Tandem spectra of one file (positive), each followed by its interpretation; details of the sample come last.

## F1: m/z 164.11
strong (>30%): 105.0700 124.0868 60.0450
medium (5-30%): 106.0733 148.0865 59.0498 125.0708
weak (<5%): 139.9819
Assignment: By mass alone: 60.0450 C2H6NO+, 59.0498 C3H7O+. RT = 684 s

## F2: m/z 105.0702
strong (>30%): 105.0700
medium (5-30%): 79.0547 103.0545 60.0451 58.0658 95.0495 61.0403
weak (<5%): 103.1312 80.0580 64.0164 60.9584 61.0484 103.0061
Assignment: By mass alone: 103.0545 C8H7+, 79.0547 C6H7+. RT = 685 s

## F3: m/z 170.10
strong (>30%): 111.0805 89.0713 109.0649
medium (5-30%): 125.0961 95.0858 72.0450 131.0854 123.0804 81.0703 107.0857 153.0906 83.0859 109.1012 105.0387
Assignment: By mass alone: 109.1012 C8H13+, 107.0857 C8H11+, 95.0858 C7H11+, 89.0713 C3H9N2O+, 83.0859 C6H11+, 81.0703 C6H9+. RT = 686 s

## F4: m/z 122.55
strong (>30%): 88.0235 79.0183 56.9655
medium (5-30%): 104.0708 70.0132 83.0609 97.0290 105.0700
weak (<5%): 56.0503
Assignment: No confident match or formula. RT = 689 s

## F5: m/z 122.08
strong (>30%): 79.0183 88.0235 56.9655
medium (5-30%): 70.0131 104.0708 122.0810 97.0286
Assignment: By mass alone: 104.0708 C4H10NO2+. RT = 689 s

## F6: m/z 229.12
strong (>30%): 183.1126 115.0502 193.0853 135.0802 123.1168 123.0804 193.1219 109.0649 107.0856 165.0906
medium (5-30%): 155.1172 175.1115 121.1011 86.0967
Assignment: By mass alone: 123.1168 C9H15+, 121.1011 C9H13+, 115.0502 C4H7N2O2+, 109.0649 C7H9O+, 107.0856 C8H11+, 86.0967 C5H12N+. Possible markers: 86.0967 (leucine or isoleucine immonium). RT = 691 s

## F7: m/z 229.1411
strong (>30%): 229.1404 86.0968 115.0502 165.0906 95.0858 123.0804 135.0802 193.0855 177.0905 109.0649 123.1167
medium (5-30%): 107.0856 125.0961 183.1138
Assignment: By mass alone: 86.0968 C5H12N+. Possible markers: 86.0968 (leucine or isoleucine immonium). RT = 694 s

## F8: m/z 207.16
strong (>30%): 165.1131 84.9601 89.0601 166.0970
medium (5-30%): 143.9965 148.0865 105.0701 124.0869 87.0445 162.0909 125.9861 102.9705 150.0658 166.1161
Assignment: By mass alone: 124.0869 C6H10N3+, 89.0601 C4H9O2+. Possible markers: 89.0601 (polyethylene glycol unit). RT = 694 s

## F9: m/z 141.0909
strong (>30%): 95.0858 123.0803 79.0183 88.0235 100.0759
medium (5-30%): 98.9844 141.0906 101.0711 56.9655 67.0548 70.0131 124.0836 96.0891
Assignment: By mass alone: 101.0711 C4H9N2O+, 100.0759 C5H10NO+, 95.0858 C7H11+, 67.0548 C5H7+. RT = 695 s

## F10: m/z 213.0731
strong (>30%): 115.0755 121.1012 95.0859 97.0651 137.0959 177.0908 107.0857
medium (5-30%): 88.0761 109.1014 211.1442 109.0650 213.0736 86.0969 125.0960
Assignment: By mass alone: 115.0755 C6H11O2+, 97.0651 C6H9O+. RT = 696 s

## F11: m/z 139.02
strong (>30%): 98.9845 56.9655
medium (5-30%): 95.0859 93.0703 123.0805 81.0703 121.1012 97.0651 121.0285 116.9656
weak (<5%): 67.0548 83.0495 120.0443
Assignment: Not annotated. RT = 696 s

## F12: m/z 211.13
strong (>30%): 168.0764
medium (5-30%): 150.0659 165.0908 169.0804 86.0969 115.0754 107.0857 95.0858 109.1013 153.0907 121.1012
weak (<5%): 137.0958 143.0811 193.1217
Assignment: By mass alone: 168.0764 C7H10N3O2+, 150.0659 C7H8N3O+, 115.0754 C6H11O2+. RT = 697 s

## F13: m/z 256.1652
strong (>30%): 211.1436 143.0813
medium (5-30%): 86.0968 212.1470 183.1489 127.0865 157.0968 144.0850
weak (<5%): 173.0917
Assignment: By mass alone: 143.0813 C6H11N2O2+, 86.0968 C5H12N+. RT = 698 s

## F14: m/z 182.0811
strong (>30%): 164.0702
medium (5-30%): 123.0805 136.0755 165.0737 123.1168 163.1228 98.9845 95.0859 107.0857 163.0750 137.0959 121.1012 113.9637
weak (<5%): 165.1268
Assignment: By mass alone: 107.0857 C8H11+, 95.0859 C7H11+. RT = 698 s

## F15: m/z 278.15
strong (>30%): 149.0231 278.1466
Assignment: Unknown. RT = 698 s

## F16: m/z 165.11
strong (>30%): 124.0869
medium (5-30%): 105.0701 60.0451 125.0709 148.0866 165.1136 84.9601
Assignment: Not annotated. RT = 698 s

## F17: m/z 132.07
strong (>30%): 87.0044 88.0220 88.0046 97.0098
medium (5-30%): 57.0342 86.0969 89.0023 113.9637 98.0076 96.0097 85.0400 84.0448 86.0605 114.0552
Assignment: Unassigned. RT = 700 s

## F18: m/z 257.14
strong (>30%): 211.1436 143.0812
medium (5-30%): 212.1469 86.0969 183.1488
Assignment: By mass alone: 86.0969 C5H12N+. RT = 701 s

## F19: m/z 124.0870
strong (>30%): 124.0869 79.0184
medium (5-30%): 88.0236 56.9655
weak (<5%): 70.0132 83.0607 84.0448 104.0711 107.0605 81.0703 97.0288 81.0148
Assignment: By mass alone: 83.0607 C4H7N2+. RT = 701 s

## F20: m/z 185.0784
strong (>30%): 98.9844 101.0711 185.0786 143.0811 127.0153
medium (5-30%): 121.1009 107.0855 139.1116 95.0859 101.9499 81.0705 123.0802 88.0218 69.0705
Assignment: By mass alone: 143.0811 C6H11N2O2+, 69.0705 C5H9+. RT = 701 s

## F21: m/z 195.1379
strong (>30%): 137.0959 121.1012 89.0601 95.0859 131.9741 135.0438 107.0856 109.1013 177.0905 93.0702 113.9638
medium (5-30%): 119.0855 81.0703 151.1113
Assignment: By mass alone: 121.1012 C9H13+, 119.0855 C9H11+, 109.1013 C8H13+, 107.0856 C8H11+, 95.0859 C7H11+, 93.0702 C7H9+, 89.0601 C4H9O2+, 81.0703 C6H9+. Possible markers: 89.0601 (polyethylene glycol unit). RT = 703 s

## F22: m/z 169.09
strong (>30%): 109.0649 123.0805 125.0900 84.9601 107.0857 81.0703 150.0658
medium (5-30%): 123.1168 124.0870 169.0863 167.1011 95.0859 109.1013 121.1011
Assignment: By mass alone: 123.1168 C9H15+, 121.1011 C9H13+. RT = 703 s

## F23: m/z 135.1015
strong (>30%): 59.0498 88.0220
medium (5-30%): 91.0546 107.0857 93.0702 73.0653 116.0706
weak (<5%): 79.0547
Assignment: By mass alone: 73.0653 C4H9O+, 59.0498 C3H7O+. RT = 704 s

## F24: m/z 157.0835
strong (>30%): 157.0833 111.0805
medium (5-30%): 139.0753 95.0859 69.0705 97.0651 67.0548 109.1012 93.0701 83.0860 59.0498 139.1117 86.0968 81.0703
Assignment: By mass alone: 59.0498 C3H7O+. RT = 705 s

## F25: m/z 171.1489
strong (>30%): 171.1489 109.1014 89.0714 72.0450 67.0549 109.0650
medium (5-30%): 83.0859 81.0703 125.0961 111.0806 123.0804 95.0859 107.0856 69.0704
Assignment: By mass alone: 111.0806 C7H11O+, 109.1014 C8H13+, 95.0859 C7H11+, 89.0714 C3H9N2O+, 83.0859 C6H11+, 81.0703 C6H9+, 72.0450 C3H6NO+, 69.0704 C5H9+, 67.0549 C5H7+. RT = 705 s

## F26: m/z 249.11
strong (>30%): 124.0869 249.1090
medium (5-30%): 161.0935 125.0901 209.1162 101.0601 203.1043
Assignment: By mass alone: 124.0869 C6H10N3+, 101.0601 C5H9O2+. RT = 706 s

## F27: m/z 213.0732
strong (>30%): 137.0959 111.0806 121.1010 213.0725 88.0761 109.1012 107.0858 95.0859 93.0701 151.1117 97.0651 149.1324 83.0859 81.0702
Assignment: By mass alone: 111.0806 C7H11O+, 97.0651 C6H9O+, 83.0859 C6H11+, 81.0702 C6H9+. RT = 707 s

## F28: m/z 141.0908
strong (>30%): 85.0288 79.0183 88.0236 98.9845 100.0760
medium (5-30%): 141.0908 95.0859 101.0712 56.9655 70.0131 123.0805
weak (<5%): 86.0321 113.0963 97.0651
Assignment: By mass alone: 123.0805 C8H11O+, 101.0712 C4H9N2O+, 100.0760 C5H10NO+, 95.0859 C7H11+, 85.0288 C4H5O2+. RT = 707 s

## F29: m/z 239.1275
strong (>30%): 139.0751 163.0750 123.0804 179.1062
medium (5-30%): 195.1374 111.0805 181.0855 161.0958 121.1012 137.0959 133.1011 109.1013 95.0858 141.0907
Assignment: By mass alone: 133.1011 C10H13+, 121.1012 C9H13+, 111.0805 C7H11O+, 109.1013 C8H13+, 95.0858 C7H11+. RT = 707 s

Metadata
Organism or sample type: Nostoc punctiforme
MS platform: Q Exactive
Preparation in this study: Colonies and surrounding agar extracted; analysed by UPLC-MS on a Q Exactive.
Medium: BG110 agar (no nitrogen)
Extract: colony and surrounding agar
Genotype: wild type
Strain: ATCC 29133 (PCC 73102)
Study: Nostoc punctiforme ATCC 29133
